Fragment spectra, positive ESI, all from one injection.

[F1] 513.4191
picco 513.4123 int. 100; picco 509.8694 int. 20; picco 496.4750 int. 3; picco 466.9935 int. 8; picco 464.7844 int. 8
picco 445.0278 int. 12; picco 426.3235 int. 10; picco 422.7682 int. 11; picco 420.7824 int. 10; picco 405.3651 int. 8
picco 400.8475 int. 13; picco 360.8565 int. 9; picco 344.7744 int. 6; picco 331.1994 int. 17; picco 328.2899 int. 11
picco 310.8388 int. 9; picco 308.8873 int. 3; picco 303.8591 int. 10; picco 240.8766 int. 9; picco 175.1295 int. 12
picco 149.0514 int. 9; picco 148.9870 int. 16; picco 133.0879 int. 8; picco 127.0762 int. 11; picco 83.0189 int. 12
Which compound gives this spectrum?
Best ion formula, uncertain: C28H58NaO6+. Another ion of the same compound would help confirm this. Some main peaks are unassigned, so the spectrum may be mixed. Eluted at 513 s.

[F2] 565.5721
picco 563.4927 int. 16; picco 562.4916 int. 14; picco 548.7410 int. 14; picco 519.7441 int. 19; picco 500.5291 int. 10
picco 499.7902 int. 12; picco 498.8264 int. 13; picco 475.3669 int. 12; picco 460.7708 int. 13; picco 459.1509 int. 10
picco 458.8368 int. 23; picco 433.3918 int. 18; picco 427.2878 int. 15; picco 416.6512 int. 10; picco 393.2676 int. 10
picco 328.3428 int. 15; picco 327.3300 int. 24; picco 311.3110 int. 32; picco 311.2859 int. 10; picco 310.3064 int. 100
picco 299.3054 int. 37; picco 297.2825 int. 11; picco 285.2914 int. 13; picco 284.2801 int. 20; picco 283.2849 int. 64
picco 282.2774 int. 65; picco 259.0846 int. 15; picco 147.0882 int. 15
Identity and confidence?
Composition C36H73N2O2+; not identified further. This scan alone may not settle the call. Eluted at 516 s.

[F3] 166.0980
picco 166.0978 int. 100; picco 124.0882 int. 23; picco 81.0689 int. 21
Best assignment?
Composition C8H12N3O+; not identified further. This scan alone may not settle the call. Eluted at 522 s.

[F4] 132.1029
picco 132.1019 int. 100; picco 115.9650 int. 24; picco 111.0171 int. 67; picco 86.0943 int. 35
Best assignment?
Composition C6H14NO2+; not identified further. This scan alone may not settle the call. Eluted at 525 s.

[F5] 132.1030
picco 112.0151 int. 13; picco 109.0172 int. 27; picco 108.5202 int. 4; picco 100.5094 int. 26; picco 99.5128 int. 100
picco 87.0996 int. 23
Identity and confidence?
Best ion formula, uncertain: C6H14NO2+. Some main peaks are unassigned, so the spectrum may be mixed. Eluted at 527 s.

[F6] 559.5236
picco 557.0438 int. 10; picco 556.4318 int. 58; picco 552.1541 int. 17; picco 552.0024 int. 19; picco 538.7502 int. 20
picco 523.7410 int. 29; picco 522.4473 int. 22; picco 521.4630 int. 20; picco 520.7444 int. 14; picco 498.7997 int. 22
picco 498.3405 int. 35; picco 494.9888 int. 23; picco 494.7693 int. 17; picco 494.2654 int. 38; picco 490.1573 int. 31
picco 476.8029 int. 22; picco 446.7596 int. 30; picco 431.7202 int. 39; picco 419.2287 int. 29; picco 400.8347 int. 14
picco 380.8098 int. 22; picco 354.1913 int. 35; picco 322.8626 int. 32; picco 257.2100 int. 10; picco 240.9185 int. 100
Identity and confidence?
Best ion formula, uncertain: C34H68N2NaO2+. Another ion of the same compound would help confirm this. Eluted at 528 s.

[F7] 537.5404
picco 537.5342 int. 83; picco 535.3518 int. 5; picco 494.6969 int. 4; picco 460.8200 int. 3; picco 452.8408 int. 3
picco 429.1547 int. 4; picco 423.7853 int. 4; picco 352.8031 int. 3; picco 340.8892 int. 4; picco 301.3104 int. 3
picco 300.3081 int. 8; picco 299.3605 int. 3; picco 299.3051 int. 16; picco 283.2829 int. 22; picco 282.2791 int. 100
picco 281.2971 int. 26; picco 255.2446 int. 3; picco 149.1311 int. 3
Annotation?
Tentatively N-[2-(hexadecanoylamino)ethyl]hexadecanamide, CCCCCCCCCCCCCCCC(=O)NCCNC(=O)CCCCCCCCCCCCCCC or a related isomer (C34H68N2O2, [M+H]+). This scan alone may not settle the call. Estimated probability 0.69. Eluted at 531 s.
Peak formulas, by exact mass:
537.5342: precursor
299.3051: C18H39N2O+
282.2791: C18H36NO+
281.2971: C18H37N2+
Structure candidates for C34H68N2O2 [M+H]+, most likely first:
N-[2-(hexadecanoylamino)ethyl]hexadecanamide, CCCCCCCCCCCCCCCC(=O)NCCNC(=O)CCCCCCCCCCCCCCC (0.69)
something else (0.31)

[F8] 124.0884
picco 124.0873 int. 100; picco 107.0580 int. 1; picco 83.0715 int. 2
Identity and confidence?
Ion C6H10N3+, likely [M+H]+ of C6H9N3; structure open. This scan alone may not settle the call. Estimated probability 0.76. Eluted at 534 s.
Structure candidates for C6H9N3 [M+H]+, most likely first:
benzene-1,3,5-triamine, Nc1cc(N)cc(N)c1 (0.18)
2-amino-4,6-dimethylpyrimidine, Cc1cc(C)nc(N)n1 (0.09)
3-hydrazinylidene-4-methylpent-4-enenitrile, C=C(C)C(CC#N)=NN (0.08)
something else (0.65)

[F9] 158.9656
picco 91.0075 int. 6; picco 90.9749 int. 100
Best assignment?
Reads as salt cluster ion (C2H2O4Na3+). This scan alone may not settle the call. Estimated probability 0.95. Eluted at 535 s.

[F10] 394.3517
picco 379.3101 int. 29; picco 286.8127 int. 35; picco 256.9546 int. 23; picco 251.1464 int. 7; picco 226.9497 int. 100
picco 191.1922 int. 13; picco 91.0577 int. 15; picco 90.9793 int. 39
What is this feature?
Best ion formula, uncertain: C28H44N+. This scan alone may not settle the call. Eluted at 540 s.

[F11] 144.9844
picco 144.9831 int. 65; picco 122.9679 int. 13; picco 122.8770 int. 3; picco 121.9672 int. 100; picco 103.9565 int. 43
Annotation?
Best ion formula, uncertain: C5H2N2NaS+. This scan alone may not settle the call. Some main peaks are unassigned, so the spectrum may be mixed. Eluted at 540 s.

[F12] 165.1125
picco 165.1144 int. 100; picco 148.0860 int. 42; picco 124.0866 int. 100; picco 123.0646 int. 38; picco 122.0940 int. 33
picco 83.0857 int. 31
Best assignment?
Best ion formula, uncertain: C8H13N4+. This scan alone may not settle the call. Estimated probability 0.81. Eluted at 541 s.
Peak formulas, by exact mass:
165.1144: precursor
148.0860: C8H10N3+
124.0866: C6H10N3+
83.0857: C6H11+

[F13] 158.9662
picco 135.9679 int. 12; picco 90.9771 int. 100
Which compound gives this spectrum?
Reads as salt cluster ion (C2H2O4Na3+). This scan alone may not settle the call. Estimated probability 0.95. Eluted at 541 s.

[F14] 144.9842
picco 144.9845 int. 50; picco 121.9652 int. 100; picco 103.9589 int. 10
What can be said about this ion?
Composition C5H2N2NaS+; not identified further. This scan alone may not settle the call. Some main peaks are unassigned, so the spectrum may be mixed. Eluted at 542 s.

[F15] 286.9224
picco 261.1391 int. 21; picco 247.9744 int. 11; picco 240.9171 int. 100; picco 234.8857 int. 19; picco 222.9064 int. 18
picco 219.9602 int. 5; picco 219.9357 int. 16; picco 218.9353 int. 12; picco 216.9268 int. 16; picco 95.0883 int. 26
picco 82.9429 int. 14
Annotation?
Likely inorganic or metal-containing ion. This scan alone may not settle the call. Estimated probability 0.73. Eluted at 546 s.

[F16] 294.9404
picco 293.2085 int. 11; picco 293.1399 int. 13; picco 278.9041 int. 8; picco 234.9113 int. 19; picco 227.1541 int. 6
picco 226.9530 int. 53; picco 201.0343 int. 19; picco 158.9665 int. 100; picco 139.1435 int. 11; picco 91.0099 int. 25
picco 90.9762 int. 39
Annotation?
Reads as salt cluster ion (C4O4F6Na3+). Estimated probability 0.97. Eluted at 551 s.

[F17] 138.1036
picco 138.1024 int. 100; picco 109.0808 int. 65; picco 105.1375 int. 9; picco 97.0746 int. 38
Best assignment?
Best ion formula, uncertain: C7H12N3+. This scan alone may not settle the call. Eluted at 555 s.

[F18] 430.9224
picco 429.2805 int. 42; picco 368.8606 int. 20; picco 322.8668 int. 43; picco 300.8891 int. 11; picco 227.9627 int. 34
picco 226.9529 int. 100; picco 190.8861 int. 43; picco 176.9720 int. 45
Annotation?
Likely inorganic or metal-containing ion. This scan alone may not settle the call. Estimated probability 0.66. Eluted at 556 s.

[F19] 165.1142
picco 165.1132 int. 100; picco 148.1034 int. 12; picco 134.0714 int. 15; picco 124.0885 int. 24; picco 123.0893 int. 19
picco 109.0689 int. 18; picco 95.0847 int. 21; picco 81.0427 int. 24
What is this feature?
Best ion formula, uncertain: C8H13N4+. This scan alone may not settle the call. Eluted at 558 s.

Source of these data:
Source: Homo sapiens
Instrument: maXis
Study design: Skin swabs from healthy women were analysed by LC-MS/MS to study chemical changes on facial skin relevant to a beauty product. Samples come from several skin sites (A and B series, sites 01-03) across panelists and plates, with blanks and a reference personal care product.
Clinical group: healthy
Material: facial skin swab
Extract: ethanol-water 1:1
Method: C18 reverse phase, ESI positive, maXis
Project: Shiseido skin samples
Keywords: skin, beauty products
